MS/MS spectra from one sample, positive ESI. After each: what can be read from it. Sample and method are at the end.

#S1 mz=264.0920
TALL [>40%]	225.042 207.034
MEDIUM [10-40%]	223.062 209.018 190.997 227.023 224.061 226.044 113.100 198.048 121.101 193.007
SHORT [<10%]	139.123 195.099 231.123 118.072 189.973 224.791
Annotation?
Likely siloxane background ion. A better scan would help confirm this. RT = 292 s

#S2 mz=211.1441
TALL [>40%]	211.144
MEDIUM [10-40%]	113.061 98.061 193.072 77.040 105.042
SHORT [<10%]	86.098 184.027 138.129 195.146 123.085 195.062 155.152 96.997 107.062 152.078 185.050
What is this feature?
Ion formula probably C11H19N2O2+. RT = 315 s

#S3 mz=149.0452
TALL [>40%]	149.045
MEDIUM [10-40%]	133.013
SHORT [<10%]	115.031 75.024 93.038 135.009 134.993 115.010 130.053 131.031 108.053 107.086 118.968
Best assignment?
Ion formula probably C5H9O5+. RT = 327 s.
Ranked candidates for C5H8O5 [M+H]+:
Ribono-1,4-lactone, O=C1OC(CO)C(O)C1O (0.16)
other (0.84)
Peak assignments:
133.013 = C4H5O5+
149.045 = precursor

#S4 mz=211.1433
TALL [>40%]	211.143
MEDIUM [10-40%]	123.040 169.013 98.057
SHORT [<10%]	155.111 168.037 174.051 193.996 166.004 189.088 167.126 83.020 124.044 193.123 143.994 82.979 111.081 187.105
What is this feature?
Composition C11H19N2O2+; not identified further. A better scan would help confirm this. RT = 311 s

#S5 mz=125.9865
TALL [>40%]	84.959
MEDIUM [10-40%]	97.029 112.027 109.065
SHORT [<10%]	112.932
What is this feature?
Likely inorganic or metal-containing ion. A better scan would help confirm this. RT = 317 s

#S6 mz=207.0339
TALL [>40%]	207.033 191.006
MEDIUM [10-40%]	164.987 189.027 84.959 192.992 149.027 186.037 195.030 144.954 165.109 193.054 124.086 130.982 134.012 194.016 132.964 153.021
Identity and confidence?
Precursor loses C3H6 to 164.987. No confident formula. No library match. RT = 288 s

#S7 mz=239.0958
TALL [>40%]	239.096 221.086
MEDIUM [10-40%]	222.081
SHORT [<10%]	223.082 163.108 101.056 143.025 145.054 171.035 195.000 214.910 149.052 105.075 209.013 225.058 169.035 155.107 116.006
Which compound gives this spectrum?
Likely siloxane background ion. A better scan would help confirm this. RT = 310 s

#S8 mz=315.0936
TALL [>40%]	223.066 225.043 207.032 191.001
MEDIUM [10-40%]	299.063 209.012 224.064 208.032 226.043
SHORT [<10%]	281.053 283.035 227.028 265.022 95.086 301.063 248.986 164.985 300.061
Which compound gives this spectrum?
Likely siloxane background ion. RT = 301 s

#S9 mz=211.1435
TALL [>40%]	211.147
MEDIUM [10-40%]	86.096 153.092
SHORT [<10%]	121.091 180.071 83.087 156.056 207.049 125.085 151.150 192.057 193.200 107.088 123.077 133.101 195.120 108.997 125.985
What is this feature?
Low-mass fragments fit 133.101 C10H13+, 86.096 C5H12N+. Possible markers: 86.096 (leucine or isoleucine immonium). No confident formula. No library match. RT = 316 s

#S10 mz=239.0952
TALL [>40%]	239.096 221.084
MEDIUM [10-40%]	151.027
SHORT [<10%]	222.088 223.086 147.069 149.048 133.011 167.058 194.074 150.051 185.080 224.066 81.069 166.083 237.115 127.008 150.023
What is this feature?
Likely siloxane background ion. RT = 309 s

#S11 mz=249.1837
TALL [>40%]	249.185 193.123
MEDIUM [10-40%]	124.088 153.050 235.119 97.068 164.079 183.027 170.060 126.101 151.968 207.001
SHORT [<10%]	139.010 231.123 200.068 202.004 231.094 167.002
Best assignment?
Ion formula probably C16H25O2+. A better scan would help confirm this. RT = 297 s

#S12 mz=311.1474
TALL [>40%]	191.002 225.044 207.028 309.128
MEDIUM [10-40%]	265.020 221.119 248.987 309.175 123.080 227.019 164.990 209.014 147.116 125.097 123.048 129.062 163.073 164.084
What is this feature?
Likely siloxane background ion. A better scan would help confirm this. RT = 301 s

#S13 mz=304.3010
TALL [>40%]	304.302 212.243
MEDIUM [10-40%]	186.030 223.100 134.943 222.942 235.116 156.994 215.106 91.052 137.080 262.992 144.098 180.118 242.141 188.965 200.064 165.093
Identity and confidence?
Ion formula probably C21H38N+. Much of the strong signal is not assigned to this ion. RT = 286 s

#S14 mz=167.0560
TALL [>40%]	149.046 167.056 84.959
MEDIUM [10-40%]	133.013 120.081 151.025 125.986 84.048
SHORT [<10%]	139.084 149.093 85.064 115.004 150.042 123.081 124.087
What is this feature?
Likely siloxane background ion. A better scan would help confirm this. RT = 327 s

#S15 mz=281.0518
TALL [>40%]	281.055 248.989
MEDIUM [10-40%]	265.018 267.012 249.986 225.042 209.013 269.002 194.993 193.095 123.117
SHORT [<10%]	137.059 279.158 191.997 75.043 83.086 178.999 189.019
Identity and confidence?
No confident formula. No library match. RT = 327 s

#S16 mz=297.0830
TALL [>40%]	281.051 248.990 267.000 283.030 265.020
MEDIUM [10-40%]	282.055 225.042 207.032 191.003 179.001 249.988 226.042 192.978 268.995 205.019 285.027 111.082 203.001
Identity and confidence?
Likely siloxane background ion. A better scan would help confirm this. RT = 302 s

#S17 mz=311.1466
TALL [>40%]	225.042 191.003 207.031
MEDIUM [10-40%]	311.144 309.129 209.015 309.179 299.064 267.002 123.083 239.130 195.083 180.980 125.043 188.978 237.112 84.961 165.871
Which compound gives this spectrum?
Likely siloxane background ion. A better scan would help confirm this. RT = 306 s

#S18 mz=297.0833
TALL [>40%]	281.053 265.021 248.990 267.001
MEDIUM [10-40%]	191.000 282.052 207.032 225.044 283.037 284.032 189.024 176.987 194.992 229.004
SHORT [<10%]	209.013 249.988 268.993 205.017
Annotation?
Likely siloxane background ion. A better scan would help confirm this. RT = 302 s

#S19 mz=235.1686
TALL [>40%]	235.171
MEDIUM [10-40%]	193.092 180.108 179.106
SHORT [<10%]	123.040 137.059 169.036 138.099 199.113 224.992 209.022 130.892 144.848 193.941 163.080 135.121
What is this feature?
Composition C15H23O2+; not identified further. A better scan would help confirm this. RT = 296 s

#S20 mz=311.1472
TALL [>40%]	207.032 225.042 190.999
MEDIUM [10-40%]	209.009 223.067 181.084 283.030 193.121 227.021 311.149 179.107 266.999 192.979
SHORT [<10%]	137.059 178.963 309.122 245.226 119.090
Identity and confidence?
Likely siloxane background ion. A better scan would help confirm this. RT = 286 s

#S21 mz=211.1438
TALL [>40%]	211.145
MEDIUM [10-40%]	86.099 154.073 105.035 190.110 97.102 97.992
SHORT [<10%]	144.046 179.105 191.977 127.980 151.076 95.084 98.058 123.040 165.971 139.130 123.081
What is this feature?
Ion formula probably C11H19N2O2+. A better scan would help confirm this. RT = 313 s

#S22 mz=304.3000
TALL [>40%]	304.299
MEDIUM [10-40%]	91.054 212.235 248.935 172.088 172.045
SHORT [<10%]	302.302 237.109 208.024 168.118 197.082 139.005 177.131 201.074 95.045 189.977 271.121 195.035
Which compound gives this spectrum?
Composition C21H38N+; not identified further. RT = 285 s

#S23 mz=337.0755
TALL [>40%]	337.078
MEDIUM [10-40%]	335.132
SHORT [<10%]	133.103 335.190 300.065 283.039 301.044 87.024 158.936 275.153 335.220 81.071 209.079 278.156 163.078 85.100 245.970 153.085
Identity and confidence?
Low-mass fragments fit 85.100 C6H13+, 81.071 C6H9+. No confident formula. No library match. RT = 320 s

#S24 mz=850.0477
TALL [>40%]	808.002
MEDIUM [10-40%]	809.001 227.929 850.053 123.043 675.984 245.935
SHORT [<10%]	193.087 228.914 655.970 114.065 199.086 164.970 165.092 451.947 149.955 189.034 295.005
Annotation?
Precursor loses C3H6 to 808.002. Low-mass fragments fit 165.092 C10H13O2+. No confident formula. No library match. RT = 295 s

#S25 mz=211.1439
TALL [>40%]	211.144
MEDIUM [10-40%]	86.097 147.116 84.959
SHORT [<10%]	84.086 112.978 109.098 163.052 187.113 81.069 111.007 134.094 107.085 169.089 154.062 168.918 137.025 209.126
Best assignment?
Ion formula probably C11H19N2O2+. RT = 316 s

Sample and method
Species: Eggerthella lenta
Instrument: maXis
Preparation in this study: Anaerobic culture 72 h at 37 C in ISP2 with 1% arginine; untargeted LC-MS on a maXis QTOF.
Sample: strain: 28B; time: 72 h; method: maXis; setting: anaerobic, 37 C; medium: ISP2 with 1% arginine
Dataset: UCSF E lenta cultures of 30 isolates
Tags: culture
